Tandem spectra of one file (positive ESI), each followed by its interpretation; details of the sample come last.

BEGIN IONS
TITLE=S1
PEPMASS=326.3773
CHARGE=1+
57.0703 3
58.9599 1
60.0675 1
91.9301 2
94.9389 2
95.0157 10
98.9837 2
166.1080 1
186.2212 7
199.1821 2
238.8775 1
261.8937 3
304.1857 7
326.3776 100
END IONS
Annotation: Composition C22H48N+; not identified further. tR 7.6 min.

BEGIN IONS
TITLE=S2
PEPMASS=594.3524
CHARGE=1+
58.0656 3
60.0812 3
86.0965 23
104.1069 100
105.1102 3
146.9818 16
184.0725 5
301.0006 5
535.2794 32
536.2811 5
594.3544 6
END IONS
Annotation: A weak lead: LPC 22:4, C30H54NO7P, [M+Na]+. tR 7.5 min.
Fragment ions: 594.3544 C30H54NNaO7P+ precursor | 535.2794 C27H45NaO7P+ (loss of C3H9N) | 146.9818 C2H5NaO4P+ | 104.1069 C5H14NO+ | 86.0965 C5H12N+

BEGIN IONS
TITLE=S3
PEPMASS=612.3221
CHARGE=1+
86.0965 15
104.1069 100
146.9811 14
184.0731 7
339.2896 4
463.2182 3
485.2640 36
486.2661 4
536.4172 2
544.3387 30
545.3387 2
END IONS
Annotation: Low-mass fragments fit 104.1069 C5H14NO+, 86.0965 C5H12N+. Possible markers: 104.1069 (choline). tR 7.4 min.

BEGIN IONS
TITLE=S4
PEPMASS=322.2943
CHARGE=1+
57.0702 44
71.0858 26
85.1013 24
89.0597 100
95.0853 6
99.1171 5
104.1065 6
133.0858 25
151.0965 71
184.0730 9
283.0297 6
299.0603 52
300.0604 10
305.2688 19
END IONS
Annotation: Likely 2-[2-(2-undecoxyethoxy)ethoxy]ethanol, CCCCCCCCCCCOCCOCCOCCO or a close isomer (C17H36O4, [M+NH4]+). tR 7.6 min.
Fragment ions: 305.2688 C17H37O4+ (loss of NH3) | 151.0965 C6H15O4+ (loss of C11H25N) | 99.1171 C7H15+ | 95.0853 C7H11+ | 85.1013 C6H13+ | 71.0858 C5H11+ | 57.0702 C4H9+
Ranked candidates for C17H36O4 [M+NH4]+: 2-[2-(2-undecoxyethoxy)ethoxy]ethanol, CCCCCCCCCCCOCCOCCOCCO (0.71) | other (0.29)

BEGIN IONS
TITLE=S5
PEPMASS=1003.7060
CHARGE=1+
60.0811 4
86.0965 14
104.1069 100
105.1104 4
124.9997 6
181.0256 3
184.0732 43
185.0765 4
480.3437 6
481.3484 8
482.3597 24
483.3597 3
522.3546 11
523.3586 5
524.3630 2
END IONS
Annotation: Low-mass fragments fit 104.1069 C5H14NO+, 86.0965 C5H12N+. Possible markers: 104.1069 (choline). tR 7.4 min.

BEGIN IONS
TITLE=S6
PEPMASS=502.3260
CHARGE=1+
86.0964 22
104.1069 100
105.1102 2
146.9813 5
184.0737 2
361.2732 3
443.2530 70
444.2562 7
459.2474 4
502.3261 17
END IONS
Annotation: Likely formula C24H50NO6P ([M+Na]+, ion C24H50NNaO6P+). tR 7.4 min.
Fragment ions: 502.3261 C24H50NNaO6P+ precursor | 443.2530 C21H41NaO6P+ (loss of C3H9N) | 146.9813 C2H5NaO4P+ | 104.1069 C5H14NO+ | 86.0964 C5H12N+

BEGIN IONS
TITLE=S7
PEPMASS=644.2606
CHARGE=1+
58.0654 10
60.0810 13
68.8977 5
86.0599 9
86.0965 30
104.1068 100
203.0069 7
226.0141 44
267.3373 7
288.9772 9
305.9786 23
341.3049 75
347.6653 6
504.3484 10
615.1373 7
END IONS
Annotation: Low-mass fragments fit 104.1068 C5H14NO+, 86.0965 C5H12N+, 86.0599 C4H8NO+, 60.0810 C3H10N+, 58.0654 C3H8N+. Possible markers: 104.1068 (choline), 86.0965 (leucine or isoleucine immonium). tR 7.5 min.

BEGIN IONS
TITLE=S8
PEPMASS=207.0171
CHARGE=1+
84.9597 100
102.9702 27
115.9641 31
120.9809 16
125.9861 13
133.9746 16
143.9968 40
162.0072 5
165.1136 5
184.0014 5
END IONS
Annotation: Reads as inorganic or metal-containing ion. tR 7.5 min.

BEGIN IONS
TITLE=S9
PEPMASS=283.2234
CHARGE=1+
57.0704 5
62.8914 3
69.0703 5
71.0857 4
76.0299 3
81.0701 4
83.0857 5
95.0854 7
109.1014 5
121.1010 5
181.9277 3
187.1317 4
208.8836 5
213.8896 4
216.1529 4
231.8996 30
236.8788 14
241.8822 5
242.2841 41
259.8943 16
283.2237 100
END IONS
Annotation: Tentative composition C15H32NaO3+. This ion alone may not settle the call. Some main peaks are unassigned, so the spectrum may be mixed. tR 7.6 min.

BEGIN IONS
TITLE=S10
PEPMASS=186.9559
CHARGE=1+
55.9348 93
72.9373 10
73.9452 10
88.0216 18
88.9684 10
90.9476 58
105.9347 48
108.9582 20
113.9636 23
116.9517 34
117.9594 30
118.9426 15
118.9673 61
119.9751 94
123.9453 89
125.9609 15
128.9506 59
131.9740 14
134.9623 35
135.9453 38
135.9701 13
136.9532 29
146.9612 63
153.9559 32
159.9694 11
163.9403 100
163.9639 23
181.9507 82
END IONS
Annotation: Reads as inorganic or metal-containing ion. tR 7.5 min.

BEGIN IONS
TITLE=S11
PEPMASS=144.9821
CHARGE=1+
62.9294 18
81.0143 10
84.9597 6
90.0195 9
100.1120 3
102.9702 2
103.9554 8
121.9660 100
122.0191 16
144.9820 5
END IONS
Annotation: Reads as inorganic or metal-containing ion. tR 7.4 min.

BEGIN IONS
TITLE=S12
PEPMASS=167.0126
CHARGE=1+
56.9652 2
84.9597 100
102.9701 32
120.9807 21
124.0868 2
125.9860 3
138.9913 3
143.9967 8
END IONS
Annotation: Reads as inorganic or metal-containing ion. tR 7.6 min.

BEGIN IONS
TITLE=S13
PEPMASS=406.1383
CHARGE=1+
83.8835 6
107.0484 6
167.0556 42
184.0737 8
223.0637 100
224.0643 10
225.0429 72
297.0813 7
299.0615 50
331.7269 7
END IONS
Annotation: Reads as siloxane background ion. tR 7.6 min.

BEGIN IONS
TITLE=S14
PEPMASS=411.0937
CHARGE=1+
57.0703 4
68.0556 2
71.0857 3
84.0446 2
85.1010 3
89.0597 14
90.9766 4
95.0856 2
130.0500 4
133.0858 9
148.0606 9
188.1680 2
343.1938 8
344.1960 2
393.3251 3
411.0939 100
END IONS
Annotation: Low-mass fragments fit 133.0858 C6H13O3+, 130.0500 C5H8NO3+, 95.0856 C7H11+, 89.0597 C4H9O2+, 85.1010 C6H13+, 84.0446 C4H6NO+, 71.0857 C5H11+, 57.0703 C4H9+. Possible markers: 133.0858 (polyethylene glycol unit), 89.0597 (polyethylene glycol unit), 84.0446 (glutamate or glutamine fragment). Ranked ion formulas (unconfirmed): C17H20N2O8P+ 0.14. tR 7.6 min.

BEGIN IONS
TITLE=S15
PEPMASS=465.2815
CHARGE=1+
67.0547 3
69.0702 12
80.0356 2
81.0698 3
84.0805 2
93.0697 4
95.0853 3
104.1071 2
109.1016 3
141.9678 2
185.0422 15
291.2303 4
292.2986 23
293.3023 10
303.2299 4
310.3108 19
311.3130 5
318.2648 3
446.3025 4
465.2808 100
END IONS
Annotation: Losses from the precursor: C6H10O5 to 303.2299. Low-mass fragments fit 109.1016 C8H13+, 104.1071 C5H14NO+, 95.0853 C7H11+, 93.0697 C7H9+, 84.0805 C5H10N+, 81.0698 C6H9+, 69.0702 C5H9+, 67.0547 C5H7+. tR 7.5 min.

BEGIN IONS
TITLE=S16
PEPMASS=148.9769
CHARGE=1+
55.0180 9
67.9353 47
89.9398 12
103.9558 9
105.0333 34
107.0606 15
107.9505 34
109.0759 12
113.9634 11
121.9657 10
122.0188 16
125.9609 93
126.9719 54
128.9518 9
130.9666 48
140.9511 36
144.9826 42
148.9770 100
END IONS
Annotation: Reads as inorganic or metal-containing ion. tR 7.4 min.

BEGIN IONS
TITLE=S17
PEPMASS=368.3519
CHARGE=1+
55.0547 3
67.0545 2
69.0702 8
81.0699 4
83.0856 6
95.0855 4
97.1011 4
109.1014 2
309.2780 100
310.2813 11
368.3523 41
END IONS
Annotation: A weak lead: FA 18:1 ester of choline, C23H46NO2, [M]+. tR 7.5 min.
Fragment ions: 368.3523 C23H46NO2+ precursor | 309.2780 C20H37O2+ (loss of C3H9N) | 83.0856 C6H11+ | 69.0702 C5H9+

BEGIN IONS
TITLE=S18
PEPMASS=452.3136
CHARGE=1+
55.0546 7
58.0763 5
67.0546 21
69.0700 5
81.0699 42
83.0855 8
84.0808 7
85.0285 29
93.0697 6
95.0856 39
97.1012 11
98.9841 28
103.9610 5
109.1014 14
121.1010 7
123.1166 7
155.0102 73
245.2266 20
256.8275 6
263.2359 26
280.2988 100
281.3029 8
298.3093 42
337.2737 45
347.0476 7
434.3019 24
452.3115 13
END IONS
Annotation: Likely formula C22H46NO6P ([M+H]+, ion C22H47NO6P+). tR 7.6 min.
Fragment ions: 452.3115 C22H47NO6P+ precursor | 434.3019 C22H45NO5P+ (loss of H2O) | 337.2737 C21H37O3+ (loss of CH10NO3P) | 298.3093 C19H40NO+ (loss of C3H7O5P) | 280.2988 C19H38N+ (loss of C3H9O6P) | 245.2266 C18H29+ | 155.0102 C3H8O5P+ | 123.1166 C9H15+ | 121.1010 C9H13+ | 109.1014 C8H13+ | 98.9841 H4O4P+ | 97.1012 C7H13+ | 95.0856 C7H11+ | 93.0697 C7H9+ | 85.0285 C4H5O2+ | 84.0808 C5H10N+ | 83.0855 C6H11+ | 81.0699 C6H9+ | 69.0700 C5H9+ | 67.0546 C5H7+ | 55.0546 C4H7+

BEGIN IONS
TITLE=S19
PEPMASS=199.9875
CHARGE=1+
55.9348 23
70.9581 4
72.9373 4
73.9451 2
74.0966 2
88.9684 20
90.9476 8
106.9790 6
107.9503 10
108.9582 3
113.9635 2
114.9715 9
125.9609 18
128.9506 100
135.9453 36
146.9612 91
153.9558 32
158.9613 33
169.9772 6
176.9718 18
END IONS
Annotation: Reads as inorganic or metal-containing ion. tR 7.6 min.

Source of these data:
Organism or sample type: Homo sapiens
MS platform: Q Exactive
Preparation in this study: 80% ethanol extraction of NIST SRM 1950; UHPLC on Phenomenex Kinetex (1.3, 1.7, 2.6 um) and Luna (1.6 um Polar, PS) C18 columns; Thermo Q Exactive, positive mode, DDA MS2.
Study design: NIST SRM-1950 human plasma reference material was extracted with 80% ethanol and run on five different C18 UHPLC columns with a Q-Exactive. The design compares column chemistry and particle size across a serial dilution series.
This injection: extract: 80% ethanol; dose: dilution factor 1; method: Kinetex 1.3 um C18; material: serum (NIST SRM 1950)
Data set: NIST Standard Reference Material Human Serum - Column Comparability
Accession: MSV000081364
